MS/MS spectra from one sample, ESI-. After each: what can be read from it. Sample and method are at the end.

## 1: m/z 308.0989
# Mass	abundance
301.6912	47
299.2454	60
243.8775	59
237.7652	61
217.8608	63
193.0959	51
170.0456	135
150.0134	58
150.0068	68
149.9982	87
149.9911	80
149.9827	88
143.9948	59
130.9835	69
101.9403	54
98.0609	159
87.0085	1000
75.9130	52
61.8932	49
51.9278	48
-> Tentatively N-acetylneuraminate, CC(=O)NC1C(O)CC(O)(C(=O)O)OC1C(O)C(O)CO (C11H19NO9, [M-H]-). Class: Organooxygen compounds. The spectrum may be mixed. RT = 0.5 min Energy setting: 35.
Ranked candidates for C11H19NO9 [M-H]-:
N-acetylneuraminate, CC(=O)NC1C(O)CC(O)(C(=O)O)OC1C(O)C(O)CO, p=54%
Aceneuramic acid, CC(=O)NC(C(O)CC(=O)C(=O)O)C(O)C(O)C(O)CO, p=10%
other, p=36%
Assigned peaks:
87.0085: C3H3O3-
98.0609: C5H8NO-
170.0456: C7H8NO4- (C4H10O5 lost)

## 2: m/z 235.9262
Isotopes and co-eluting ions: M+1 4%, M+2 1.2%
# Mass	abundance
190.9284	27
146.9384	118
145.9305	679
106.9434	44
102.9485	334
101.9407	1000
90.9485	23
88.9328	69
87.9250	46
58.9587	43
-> Likely inorganic or metal-containing ion. RT = 0.5 min Energy setting: 35.

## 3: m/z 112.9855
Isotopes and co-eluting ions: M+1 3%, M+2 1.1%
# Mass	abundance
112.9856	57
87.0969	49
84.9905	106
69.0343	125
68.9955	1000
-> [M-H]- of C2HF3O2, probably Trifluoroacetic acid, O=C(O)C(F)(F)F. Class: Carboxylic acids and derivatives. RT = 0.5 min Energy setting: 35.
Ranked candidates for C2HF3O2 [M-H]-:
Trifluoroacetic acid, O=C(O)C(F)(F)F, p=81%
other, p=19%
Assigned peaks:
68.9955: CF3- (CO2 lost)
84.9905: CF3O- (CO lost)
112.9856: C2F3O2- (precursor)

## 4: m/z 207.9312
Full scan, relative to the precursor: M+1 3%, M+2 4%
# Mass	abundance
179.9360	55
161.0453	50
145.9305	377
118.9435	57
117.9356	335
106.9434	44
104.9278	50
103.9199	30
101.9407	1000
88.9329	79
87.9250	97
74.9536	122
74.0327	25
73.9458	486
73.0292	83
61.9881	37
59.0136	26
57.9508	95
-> Likely inorganic or metal-containing ion. RT = 0.5 min Energy setting: 35.

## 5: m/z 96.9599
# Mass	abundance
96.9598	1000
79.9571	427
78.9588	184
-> Likely inorganic or metal-containing ion. RT = 0.5 min Energy setting: 35.

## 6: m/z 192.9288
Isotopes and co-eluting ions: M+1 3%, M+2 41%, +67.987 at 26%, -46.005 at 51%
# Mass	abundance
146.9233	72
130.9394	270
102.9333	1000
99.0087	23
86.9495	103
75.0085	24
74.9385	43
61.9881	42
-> Likely inorganic or metal-containing ion. RT = 0.5 min Energy setting: 35.

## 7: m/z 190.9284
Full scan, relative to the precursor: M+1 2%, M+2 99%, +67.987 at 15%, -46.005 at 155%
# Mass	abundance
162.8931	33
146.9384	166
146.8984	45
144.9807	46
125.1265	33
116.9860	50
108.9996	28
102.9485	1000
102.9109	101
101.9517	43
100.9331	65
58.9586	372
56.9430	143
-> Likely inorganic or metal-containing ion. RT = 0.5 min Energy setting: 35.

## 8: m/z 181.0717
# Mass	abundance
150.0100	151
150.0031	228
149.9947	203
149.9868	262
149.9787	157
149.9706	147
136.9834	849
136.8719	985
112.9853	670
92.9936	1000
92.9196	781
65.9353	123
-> Best ion formula, uncertain: C6H13O6-. Much of the strong signal is not assigned to this ion. The spectrum may be mixed. RT = 0.5 min Energy setting: 35.

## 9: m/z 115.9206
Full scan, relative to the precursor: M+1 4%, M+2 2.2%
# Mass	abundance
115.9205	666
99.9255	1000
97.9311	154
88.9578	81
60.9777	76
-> Likely inorganic or metal-containing ion. RT = 0.5 min Energy setting: 35.

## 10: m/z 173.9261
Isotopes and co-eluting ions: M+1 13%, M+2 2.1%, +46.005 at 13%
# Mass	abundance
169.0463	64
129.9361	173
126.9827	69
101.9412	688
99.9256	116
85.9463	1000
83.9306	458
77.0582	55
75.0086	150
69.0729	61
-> Likely inorganic or metal-containing ion. RT = 0.5 min Energy setting: 35.

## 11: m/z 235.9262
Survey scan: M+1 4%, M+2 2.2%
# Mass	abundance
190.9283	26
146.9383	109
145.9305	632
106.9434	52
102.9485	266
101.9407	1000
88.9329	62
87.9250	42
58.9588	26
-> Likely inorganic or metal-containing ion. RT = 0.5 min Energy setting: 35.

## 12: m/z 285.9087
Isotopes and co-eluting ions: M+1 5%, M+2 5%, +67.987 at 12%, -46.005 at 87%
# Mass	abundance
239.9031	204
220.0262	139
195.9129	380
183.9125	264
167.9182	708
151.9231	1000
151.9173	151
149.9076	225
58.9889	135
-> Likely inorganic or metal-containing ion. RT = 0.5 min Energy setting: 35.

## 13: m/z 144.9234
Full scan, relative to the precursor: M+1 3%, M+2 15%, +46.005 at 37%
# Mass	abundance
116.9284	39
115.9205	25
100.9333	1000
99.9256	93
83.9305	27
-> Likely inorganic or metal-containing ion. RT = 0.5 min Energy setting: 35.

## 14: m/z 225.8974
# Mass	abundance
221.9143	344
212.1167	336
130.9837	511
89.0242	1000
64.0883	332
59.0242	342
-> Likely inorganic or metal-containing ion. A better scan would help confirm this. RT = 0.5 min Energy setting: 35.

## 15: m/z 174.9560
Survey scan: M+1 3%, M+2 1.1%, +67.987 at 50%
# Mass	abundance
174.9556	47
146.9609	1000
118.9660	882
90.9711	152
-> Probably not a sample metabolite as such: calcium adduct ion, CaC3H3O6-. RT = 0.6 min Energy setting: 35.

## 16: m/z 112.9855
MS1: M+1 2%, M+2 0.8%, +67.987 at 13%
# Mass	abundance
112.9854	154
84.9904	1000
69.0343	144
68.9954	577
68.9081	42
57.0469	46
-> [M-H]- of C2HF3O2, probably Trifluoroacetic acid, O=C(O)C(F)(F)F. RT = 0.6 min Energy setting: 35.
Ranked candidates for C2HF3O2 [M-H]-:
Trifluoroacetic acid, O=C(O)C(F)(F)F, p=75%
other, p=25%
Assigned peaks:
68.9954: CF3- (CO2 lost)
84.9904: CF3O- (CO lost)
112.9854: C2F3O2- (precursor)

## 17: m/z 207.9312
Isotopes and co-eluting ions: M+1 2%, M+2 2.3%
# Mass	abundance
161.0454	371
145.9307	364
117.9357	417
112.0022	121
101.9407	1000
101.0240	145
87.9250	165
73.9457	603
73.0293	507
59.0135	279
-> Likely inorganic or metal-containing ion. RT = 0.6 min Energy setting: 35.

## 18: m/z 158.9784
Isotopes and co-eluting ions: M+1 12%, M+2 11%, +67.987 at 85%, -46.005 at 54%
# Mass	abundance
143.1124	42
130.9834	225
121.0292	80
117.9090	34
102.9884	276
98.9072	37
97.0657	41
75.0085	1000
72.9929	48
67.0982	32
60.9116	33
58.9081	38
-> Probably not a sample metabolite as such: magnesium adduct ion, MgC3H3O6-. A better scan would help confirm this. RT = 0.6 min Energy setting: 35.

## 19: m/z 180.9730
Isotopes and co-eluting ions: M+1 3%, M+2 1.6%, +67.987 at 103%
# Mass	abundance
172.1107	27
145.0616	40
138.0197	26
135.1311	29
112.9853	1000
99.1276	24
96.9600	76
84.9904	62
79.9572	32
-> Best ion formula, uncertain: C3HF3NaO4-. This ion alone may not settle the call. RT = 0.6 min Energy setting: 35.
Assigned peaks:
84.9904: CF3O- (C2HNaO3 lost)
112.9853: C2F3O2- (CHNaO2 lost)

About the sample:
Sample origin: Homo sapiens
MS platform: Thermo Fusion Tribrid Orbitrap
Sample metadata: material: colon biopsy; treatment: before FMT-AID; clinical group: ulcerative colitis; factor: Pre-FMT; sample source: Biopsy; chromatography: Reversed phase; ACQUITY UPLC CSH C18 (100 x 1 mm, 1.7 um)
Study: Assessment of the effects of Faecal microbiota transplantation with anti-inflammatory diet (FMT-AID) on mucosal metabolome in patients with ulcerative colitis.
